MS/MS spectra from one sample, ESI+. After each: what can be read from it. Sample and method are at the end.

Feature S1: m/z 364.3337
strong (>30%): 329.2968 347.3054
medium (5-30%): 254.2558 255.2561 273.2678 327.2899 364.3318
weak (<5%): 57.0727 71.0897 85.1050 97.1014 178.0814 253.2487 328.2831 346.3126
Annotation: Tentative composition C20H47NO2P+. Another ion of the same compound would help confirm this. (p = 0.58). Retention 3.1 min.
Peak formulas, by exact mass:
  m/z 347.3054 C20H44O2P+ (loss of NH3)
  m/z 364.3318 C20H47NO2P+ (precursor)

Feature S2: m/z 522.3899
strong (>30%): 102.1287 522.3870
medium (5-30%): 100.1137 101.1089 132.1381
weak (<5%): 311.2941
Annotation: Fragments with one fitting formula: 132.1381 C7H18NO+, 102.1287 C6H16N+. Ranked ion formulas (unconfirmed): C27H57NO6P+ (score 0.26, explains 71%). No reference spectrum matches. Retention 3.3 min.

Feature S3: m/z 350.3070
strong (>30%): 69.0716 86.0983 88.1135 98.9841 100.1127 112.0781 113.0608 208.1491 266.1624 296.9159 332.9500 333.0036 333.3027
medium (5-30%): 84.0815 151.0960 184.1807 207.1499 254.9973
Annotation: Fragments with one fitting formula: 113.0608 C6H9O2+, 100.1127 C6H14N+, 84.0815 C5H10N+. No confident formula. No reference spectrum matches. Retention 5.0 min.

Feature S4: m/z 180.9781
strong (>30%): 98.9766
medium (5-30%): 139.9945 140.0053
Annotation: Reads as inorganic or metal-containing ion. A better scan would help confirm this. (p = 0.75). Retention 2.8 min.

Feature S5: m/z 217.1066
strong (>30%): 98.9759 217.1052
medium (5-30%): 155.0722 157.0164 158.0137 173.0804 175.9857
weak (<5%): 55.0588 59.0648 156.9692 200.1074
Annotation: Tentative composition C10H17O5+. This spectrum alone may not be enough to confirm it. Retention 3.5 min.

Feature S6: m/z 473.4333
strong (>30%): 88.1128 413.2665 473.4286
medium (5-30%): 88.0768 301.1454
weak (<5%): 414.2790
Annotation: Fragments with one fitting formula: 88.1128 C5H14N+, 88.0768 C4H10NO+. No confident formula. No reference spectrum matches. Retention 3.0 min.

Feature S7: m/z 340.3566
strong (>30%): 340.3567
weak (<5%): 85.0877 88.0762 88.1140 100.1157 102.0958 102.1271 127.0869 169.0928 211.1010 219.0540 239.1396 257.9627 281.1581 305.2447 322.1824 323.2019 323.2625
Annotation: Tentative composition C22H46NO+. A better scan would help confirm this. Retention 5.3 min.

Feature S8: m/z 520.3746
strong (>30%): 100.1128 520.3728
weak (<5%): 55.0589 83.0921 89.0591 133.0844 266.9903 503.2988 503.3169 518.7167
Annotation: Tentative composition C27H55NO6P+. Likely class: Glycerophospholipids. (p = 0.54). Retention 3.3 min.
Peak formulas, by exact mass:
  m/z 100.1128 C6H14N+
  m/z 520.3728 C27H55NO6P+ (precursor)

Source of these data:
Material: lipid standards
Run type: standard
Method: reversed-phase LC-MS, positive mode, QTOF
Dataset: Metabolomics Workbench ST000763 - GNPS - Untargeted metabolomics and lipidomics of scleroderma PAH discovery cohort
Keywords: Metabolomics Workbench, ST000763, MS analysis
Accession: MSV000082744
